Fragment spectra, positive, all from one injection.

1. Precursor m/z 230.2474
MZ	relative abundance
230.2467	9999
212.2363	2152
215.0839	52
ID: C14H32NO+; most likely C14H31NO as [M+H]+. No structure assigned. This scan alone may not settle the call. Estimated probability 0.83. RT 333 s.
Assigned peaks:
- m/z 230.2467 precursor
- m/z 212.2363 C14H30N+ loss of H2O
Structure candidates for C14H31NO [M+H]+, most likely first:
- 14-aminotetradecan-1-ol, NCCCCCCCCCCCCCCO, p=0.25
- 12-(dimethylamino)dodecan-6-ol, CCCCCC(O)CCCCCCN(C)C, p=0.08
- 1-(dimethylamino)dodecan-2-ol, CCCCCCCCCCC(O)CN(C)C, p=0.03
- something else, p=0.64

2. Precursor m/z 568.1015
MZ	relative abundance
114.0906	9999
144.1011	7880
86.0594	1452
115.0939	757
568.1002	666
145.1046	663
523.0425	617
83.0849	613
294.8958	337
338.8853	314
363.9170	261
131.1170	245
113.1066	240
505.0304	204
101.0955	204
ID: Fragments with one fitting formula: 144.1011 C7H14NO2+, 114.0906 C6H12NO+, 86.0594 C4H8NO+, 83.0849 C6H11+. Formula candidates: C15H27N3O18P+ 0.09. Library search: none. RT 328 s.

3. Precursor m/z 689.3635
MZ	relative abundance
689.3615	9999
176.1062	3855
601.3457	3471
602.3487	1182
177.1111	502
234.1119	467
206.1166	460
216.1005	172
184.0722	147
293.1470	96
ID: Formula candidates: C36H53N2O11+ 0.26. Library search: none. RT 330 s.

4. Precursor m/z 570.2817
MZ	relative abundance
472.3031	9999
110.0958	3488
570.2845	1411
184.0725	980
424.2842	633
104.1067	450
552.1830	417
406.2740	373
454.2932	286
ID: Mass differences fit H3PO4 to 472.3031. Fragments with one fitting formula: 110.0958 C7H12N+. No confident formula. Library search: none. RT 320 s.

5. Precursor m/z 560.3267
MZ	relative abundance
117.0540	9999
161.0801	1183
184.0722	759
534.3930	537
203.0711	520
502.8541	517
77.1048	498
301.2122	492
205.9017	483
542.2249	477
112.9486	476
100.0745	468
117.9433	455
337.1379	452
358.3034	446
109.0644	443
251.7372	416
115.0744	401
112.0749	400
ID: C24H50NO13+; most likely C24H46O13 as [M+NH4]+. No structure assigned. This scan alone may not settle the call. Estimated probability 0.92. RT 305 s.
Assigned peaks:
- m/z 161.0801 C7H13O4+
- m/z 117.0540 C5H9O3+
- m/z 115.0744 C6H11O2+
- m/z 109.0644 C7H9O+
Structure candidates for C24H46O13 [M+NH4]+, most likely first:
- CCOC(=O)CCOCCOCCOCCOCCOCCOCCOCCOCCOCC(=O)OC, p=0.09
- COC(=O)CCCOCCOCCOCCOCCOCCOCCOCCOCCOCC(=O)OC (in silico), p=0.04
- COC(=O)COCCOCCOCCOCCOCCOCCOCCOCCOCCOCC(C)=O (in silico), p=0.03
- something else, p=0.84

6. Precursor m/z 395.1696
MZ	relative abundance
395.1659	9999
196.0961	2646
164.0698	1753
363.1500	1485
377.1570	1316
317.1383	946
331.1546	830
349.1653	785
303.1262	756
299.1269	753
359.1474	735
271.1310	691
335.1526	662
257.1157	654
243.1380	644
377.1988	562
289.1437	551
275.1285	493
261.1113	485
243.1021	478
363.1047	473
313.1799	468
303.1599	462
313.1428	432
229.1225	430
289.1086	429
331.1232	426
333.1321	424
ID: C20H27O8+; most likely C20H26O8 as [M+H]+. No structure assigned. RT 316 s.

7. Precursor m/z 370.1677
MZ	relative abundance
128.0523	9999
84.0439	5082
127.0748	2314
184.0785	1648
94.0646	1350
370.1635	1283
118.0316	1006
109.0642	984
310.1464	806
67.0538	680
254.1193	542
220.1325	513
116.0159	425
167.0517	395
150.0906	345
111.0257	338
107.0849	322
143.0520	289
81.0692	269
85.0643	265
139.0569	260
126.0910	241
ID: C18H28NO5S+; most likely C18H27NO5S as [M+H]+. No structure assigned. Estimated probability 0.84. RT 318 s.
Assigned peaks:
- m/z 370.1635 precursor
- m/z 310.1464 C16H24NO3S+ loss of C2H4O2
- m/z 254.1193 C13H20NO2S+
- m/z 220.1325 C13H18NO2+
- m/z 184.0785 C9H14NOS+
- m/z 128.0523 C6H10NS+
- m/z 127.0748 C7H11O2+
- m/z 118.0316 C4H8NOS+
- m/z 116.0159 C4H6NOS+
- m/z 109.0642 C7H9O+
- m/z 94.0646 C6H8N+
- m/z 84.0439 C4H6NO+
- m/z 67.0538 C5H7+

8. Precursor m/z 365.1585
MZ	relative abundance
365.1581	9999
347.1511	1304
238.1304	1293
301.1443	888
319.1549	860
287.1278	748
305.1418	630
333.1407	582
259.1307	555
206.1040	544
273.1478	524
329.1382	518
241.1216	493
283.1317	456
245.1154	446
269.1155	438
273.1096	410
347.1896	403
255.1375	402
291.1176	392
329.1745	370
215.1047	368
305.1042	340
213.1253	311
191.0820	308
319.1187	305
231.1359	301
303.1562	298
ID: The ion is C19H25O7+. This scan alone may not settle the call. RT 308 s.

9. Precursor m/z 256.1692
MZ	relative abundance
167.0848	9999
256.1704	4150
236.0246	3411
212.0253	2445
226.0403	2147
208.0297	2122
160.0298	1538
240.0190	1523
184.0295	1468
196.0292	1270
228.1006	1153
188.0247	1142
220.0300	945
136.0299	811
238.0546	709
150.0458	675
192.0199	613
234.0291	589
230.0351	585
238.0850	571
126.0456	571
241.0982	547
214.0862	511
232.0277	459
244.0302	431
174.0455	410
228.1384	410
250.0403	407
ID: Tentative composition C17H22NO+. RT 322 s.

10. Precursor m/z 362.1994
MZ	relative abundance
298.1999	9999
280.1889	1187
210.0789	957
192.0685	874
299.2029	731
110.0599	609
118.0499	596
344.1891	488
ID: Tentative composition C17H32NO5S+. This scan alone may not settle the call. Estimated probability 0.79. RT 326 s.
Assigned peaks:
- m/z 298.1999 C16H28NO4+ loss of CH4OS
- m/z 280.1889 C16H26NO3+ loss of CH6O2S
- m/z 210.0789 C7H16NO4S+
- m/z 192.0685 C7H14NO3S+
- m/z 118.0499 C4H8NO3+
- m/z 110.0599 C6H8NO+

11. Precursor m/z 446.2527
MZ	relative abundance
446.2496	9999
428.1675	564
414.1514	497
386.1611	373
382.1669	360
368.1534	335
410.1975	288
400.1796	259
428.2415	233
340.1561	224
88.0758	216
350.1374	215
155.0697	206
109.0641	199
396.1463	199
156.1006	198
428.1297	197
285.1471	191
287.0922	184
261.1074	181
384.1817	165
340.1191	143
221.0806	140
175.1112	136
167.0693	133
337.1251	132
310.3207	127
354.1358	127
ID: Tentative composition C25H36NO6+. This scan alone may not settle the call. RT 313 s.

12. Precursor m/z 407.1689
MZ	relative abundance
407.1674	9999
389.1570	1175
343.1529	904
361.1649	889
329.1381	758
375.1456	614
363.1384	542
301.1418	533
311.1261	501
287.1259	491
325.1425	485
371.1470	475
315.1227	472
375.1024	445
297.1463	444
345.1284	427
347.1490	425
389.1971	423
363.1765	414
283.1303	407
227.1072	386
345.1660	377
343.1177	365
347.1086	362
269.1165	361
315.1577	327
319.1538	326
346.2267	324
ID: C21H27O8+; most likely C21H26O8 as [M+H]+. No structure assigned. RT 307 s.

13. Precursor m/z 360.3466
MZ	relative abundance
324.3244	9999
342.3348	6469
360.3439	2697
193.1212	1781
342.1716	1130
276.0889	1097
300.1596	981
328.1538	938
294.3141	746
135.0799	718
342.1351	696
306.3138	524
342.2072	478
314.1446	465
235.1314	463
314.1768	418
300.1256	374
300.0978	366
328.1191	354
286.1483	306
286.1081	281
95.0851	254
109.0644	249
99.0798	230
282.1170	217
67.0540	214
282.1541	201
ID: C21H46NO3+; most likely C21H45NO3 as [M+H]+. No structure assigned. This scan alone may not settle the call. Estimated probability 0.92. RT 332 s.
Assigned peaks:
- m/z 360.3439 precursor
- m/z 342.3348 C21H44NO2+ loss of H2O
- m/z 324.3244 C21H42NO+ loss of 2 H2O
- m/z 306.3138 C21H40N+ loss of 3 H2O
- m/z 294.3141 C20H40N+ loss of CH6O3

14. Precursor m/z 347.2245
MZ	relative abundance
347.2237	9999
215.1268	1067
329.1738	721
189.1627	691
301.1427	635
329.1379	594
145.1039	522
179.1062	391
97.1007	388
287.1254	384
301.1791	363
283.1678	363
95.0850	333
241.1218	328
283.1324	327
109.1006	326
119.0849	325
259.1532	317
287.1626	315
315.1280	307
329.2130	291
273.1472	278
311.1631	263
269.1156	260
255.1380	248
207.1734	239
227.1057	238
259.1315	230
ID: Mass differences fit H2O to 329.2130. Fragments with one fitting formula: 119.0849 C9H11+, 109.1006 C8H13+, 97.1007 C7H13+, 95.0850 C7H11+. No confident formula. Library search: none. RT 327 s.

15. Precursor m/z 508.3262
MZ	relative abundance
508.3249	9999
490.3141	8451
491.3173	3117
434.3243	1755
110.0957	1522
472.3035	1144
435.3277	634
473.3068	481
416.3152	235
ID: C28H46NO7+; most likely C28H45NO7 as [M+H]+. No structure assigned. Estimated probability 0.82. RT 325 s.
Assigned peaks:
- m/z 508.3249 precursor
- m/z 490.3141 C28H44NO6+ loss of H2O
- m/z 472.3035 C28H42NO5+ loss of 2 H2O
- m/z 434.3243 C26H44NO4+ loss of C2H2O3
- m/z 110.0957 C7H12N+

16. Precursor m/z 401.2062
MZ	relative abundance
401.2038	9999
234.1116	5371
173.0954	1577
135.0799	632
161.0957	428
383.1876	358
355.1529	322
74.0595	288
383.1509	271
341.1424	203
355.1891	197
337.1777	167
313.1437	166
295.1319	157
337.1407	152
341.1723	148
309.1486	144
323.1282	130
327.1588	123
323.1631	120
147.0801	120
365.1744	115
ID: C22H29N2O5+; most likely C22H28N2O5 as [M+H]+. No structure assigned. This scan alone may not settle the call. Estimated probability 0.82. RT 314 s.
Assigned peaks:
- m/z 401.2038 precursor
- m/z 355.1529 C21H23O5+ loss of CH6N2
- m/z 234.1116 C13H16NO3+
- m/z 173.0954 C12H13O+
- m/z 161.0957 C11H13O+
- m/z 135.0799 C9H11O+
- m/z 74.0595 C3H8NO+
Structure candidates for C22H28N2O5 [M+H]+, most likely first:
- CC(Cc1ccc(OCC2CNC(=O)O2)cc1)NCC(O)COc1ccccc1 (in silico), p=0.16
- something else, p=0.84

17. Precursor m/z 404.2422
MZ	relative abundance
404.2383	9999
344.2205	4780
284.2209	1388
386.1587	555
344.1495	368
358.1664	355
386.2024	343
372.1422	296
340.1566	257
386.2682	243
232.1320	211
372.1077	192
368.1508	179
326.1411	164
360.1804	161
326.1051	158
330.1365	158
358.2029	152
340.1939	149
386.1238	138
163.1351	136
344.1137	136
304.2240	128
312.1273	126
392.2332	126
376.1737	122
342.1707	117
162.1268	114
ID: Mass differences fit C2H4O2 to 344.2205. Formula candidates: C23H34NO5+ 0.21. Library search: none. RT 310 s.

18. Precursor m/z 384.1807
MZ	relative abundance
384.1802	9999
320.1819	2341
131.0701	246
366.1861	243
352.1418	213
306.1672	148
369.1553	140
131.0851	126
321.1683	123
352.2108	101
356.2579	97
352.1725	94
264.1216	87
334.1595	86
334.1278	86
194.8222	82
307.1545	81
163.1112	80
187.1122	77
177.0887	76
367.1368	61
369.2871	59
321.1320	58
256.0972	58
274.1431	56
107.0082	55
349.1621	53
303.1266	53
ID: Tentative composition C17H31NNaO5S+. Another ion of the same compound would help confirm this. Estimated probability 0.79. RT 329 s.
Assigned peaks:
- m/z 384.1802 precursor
- m/z 320.1819 C16H27NNaO4+ loss of CH4OS
- m/z 131.0851 C10H11+
- m/z 131.0701 C6H11O3+

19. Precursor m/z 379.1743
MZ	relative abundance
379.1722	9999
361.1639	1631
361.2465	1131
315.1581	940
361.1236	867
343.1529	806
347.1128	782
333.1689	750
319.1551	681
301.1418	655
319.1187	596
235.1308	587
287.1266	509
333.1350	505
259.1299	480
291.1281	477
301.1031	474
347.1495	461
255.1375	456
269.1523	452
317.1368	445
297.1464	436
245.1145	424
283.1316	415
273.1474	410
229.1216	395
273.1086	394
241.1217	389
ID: C20H27O7+; most likely C20H26O7 as [M+H]+. No structure assigned. RT 308 s.

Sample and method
Source given for the study: environmental samples
MS platform: LTQ Orbitrap Elite
Material: seawater or river water
Method: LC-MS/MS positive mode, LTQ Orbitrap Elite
Latitude and longitude as deposited: 32.63 N, 117.14 W
Setting: surf zone
Extract: PPL solid-phase extraction
Dataset: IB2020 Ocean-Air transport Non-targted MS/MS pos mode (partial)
